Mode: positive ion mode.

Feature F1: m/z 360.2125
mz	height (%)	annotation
72.082	35
84.081	25	C5H10N+
86.097	100	C5H12N+
102.056	27
110.073	29
120.080	23	C8H10N+
132.102	44	C6H14NO2+
143.118	27	C7H15N2O+
183.113	39	C9H15N2O2+
197.129	44	C10H17N2O2+
201.123	71	C9H17N2O3+
215.140	31	C10H19N2O3+
229.118	47	C10H17N2O4+
243.134	50	C11H19N2O4+
Result: Tentatively Ile-Glu-Val, CCC(C)C(N)C(=O)NC(CCC(=O)O)C(=O)NC(C(=O)O)C(C)C or a related isomer (C16H29N3O6, [M+H]+). Eluted at 208 s.
Chance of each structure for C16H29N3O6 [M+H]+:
  0.43 Ile-Glu-Val, CCC(C)C(N)C(=O)NC(CCC(=O)O)C(=O)NC(C(=O)O)C(C)C
  0.09 Leu-Glu-Val, CC(C)CC(N)C(=O)NC(CCC(=O)O)C(=O)NC(C(=O)O)C(C)C
  0.48 something else

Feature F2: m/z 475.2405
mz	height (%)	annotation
72.082	15	C4H10N+
86.097	46	C5H12N+
116.071	48	C5H10NO2+
136.076	100	C8H10NO+
171.150	59	C9H19N2O+
173.092	10	C7H13N2O3+
187.108	18	C8H15N2O3+
197.129	16	C10H17N2O2+
199.145	34	C10H19N2O2+
200.140	10	C9H18N3O2+
201.124	24	C9H17N2O3+
215.139	11	C10H19N2O3+
243.134	13	C11H19N2O4+
279.134	48	C14H19N2O4+
Result: Ion C20H35N4O9+, likely [M+H]+ of C20H34N4O9; structure open. Likely class: Polypeptides. This scan alone may not settle the call. Eluted at 210 s.

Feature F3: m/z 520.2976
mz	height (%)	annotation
86.098	52
120.082	66	C8H10N+
129.102	49	C6H13N2O+
130.087	40	C6H12NO2+
136.076	46	C8H10NO+
155.084	38
159.114	91	C7H15N2O2+
175.107	43
185.092	100	C8H13N2O3+
187.108	76	C8H15N2O3+
187.143	37	C9H19N2O2+
189.087	39	C7H13N2O4+
254.112	51
272.123	69
Result: Best ion formula, uncertain: C22H42N5O9+. Eluted at 212 s.

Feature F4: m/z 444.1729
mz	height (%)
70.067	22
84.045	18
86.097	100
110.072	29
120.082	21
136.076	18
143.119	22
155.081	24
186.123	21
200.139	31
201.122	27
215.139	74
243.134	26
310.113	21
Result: Small ions: 155.081 C7H11N2O2+, 136.076 C8H10NO+, 110.072 C5H8N3+. Often a marker: 136.076 (tyrosine immonium), 110.072 (histidine immonium); isomers are possible. No formula scored well. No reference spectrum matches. Eluted at 215 s.

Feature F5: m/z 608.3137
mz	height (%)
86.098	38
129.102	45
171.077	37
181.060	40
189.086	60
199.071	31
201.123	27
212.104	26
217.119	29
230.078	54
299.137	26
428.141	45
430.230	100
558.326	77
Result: Small ions: 129.102 C6H13N2O+. No formula scored well. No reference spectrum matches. Eluted at 216 s.

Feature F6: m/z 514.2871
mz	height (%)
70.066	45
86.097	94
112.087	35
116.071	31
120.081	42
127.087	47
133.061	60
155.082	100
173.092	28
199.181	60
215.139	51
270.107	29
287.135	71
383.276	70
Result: Small ions: 173.092 C7H13N2O3+, 155.082 C7H11N2O2+, 127.087 C6H11N2O+, 120.081 C8H10N+, 116.071 C5H10NO2+, 112.087 C5H10N3+. Often a marker: 120.081 (phenylalanine immonium); isomers are possible. No formula scored well. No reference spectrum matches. Eluted at 218 s.

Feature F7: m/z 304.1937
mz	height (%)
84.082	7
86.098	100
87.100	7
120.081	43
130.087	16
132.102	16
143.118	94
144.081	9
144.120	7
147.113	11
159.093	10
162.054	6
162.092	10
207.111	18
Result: Small ions: 132.102 C6H14NO2+, 130.087 C6H12NO2+. No formula scored well. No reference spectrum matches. Eluted at 218 s.

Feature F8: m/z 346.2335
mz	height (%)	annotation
74.060	8	C3H8NO+
86.097	100	C5H12N+
87.101	8
101.071	11	C4H9N2O+
110.072	10	C5H8N3+
120.081	10	C8H10N+
132.102	32	C6H14NO2+
142.123	27	C8H16NO+
143.123	8
169.136	15
187.145	67	C9H19N2O2+
199.180	11
215.140	16	C10H19N2O3+
233.148	28
Result: Tentatively Thr-Leu-Ile, CCC(C)C(NC(=O)C(CC(C)C)NC(=O)C(N)C(C)O)C(=O)O or a related isomer (C16H31N3O5, [M+H]+). Likely class: Polypeptides. Eluted at 221 s.

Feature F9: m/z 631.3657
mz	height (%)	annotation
86.097	78	C5H12N+
129.101	40
173.092	34	C7H13N2O3+
185.166	89	C10H21N2O+
189.088	54
201.123	38	C9H17N2O3+
203.139	43	C9H19N2O3+
213.161	100	C11H21N2O2+
215.139	46	C10H19N2O3+
217.081	79	C8H13N2O5+
229.155	31	C11H21N2O3+
230.116	33	C12H14N4O+•
330.167	42	C16H26O7+•
429.237	51	C21H35NO8+•
Result: Ion C28H51N6O10+, likely [M+H]+ of C28H50N6O10; structure open. This scan alone may not settle the call. Eluted at 223 s.

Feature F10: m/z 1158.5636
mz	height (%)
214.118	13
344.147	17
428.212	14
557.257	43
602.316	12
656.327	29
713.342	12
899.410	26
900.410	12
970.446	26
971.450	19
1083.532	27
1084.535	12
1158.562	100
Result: Mass differences fit C2H5NO2 to 1083.532. No formula scored well. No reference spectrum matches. Eluted at 226 s.

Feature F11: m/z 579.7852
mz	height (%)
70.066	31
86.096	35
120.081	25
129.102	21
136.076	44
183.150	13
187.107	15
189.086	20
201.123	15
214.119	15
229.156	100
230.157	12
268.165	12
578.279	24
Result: Small ions: 129.102 C6H13N2O+, 120.081 C8H10N+, 86.096 C5H12N+. Often a marker: 120.081 (phenylalanine immonium), 86.096 (leucine or isoleucine immonium); isomers are possible. No formula scored well. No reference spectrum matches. Eluted at 226 s.

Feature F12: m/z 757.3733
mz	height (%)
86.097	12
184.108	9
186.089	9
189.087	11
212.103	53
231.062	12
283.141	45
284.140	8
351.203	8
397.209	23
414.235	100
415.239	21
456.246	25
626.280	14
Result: Small ions: 86.097 C5H12N+. No formula scored well. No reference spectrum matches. Eluted at 230 s.

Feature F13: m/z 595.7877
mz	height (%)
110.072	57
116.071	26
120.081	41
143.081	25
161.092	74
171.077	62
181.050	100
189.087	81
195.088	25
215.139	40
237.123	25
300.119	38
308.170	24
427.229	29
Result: Small ions: 171.077 C7H11N2O3+, 161.092 C6H13N2O3+, 143.081 C6H11N2O2+, 120.081 C8H10N+, 116.071 C5H10NO2+, 110.072 C5H8N3+. Often a marker: 120.081 (phenylalanine immonium), 110.072 (histidine immonium); isomers are possible. No formula scored well. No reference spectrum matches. Eluted at 232 s.

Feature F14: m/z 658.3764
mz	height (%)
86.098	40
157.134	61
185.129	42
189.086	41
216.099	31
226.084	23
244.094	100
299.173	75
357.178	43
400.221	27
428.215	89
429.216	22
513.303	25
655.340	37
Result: Small ions: 157.134 C8H17N2O+. No formula scored well. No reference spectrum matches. Eluted at 234 s.

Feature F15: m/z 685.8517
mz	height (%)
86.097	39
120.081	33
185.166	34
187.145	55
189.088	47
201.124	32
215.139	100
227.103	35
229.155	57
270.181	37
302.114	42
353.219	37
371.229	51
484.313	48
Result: Small ions: 120.081 C8H10N+, 86.097 C5H12N+. Often a marker: 120.081 (phenylalanine immonium), 86.097 (leucine or isoleucine immonium); isomers are possible. No formula scored well. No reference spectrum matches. Eluted at 236 s.

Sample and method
Organism or sample type: Acinonyx jubatus
MS platform: maXis
Sample metadata: treatment: diet change to new meat diet; time: Pre-transition; health: healthy; material: feces; method: C18 positive ESI maXis
Data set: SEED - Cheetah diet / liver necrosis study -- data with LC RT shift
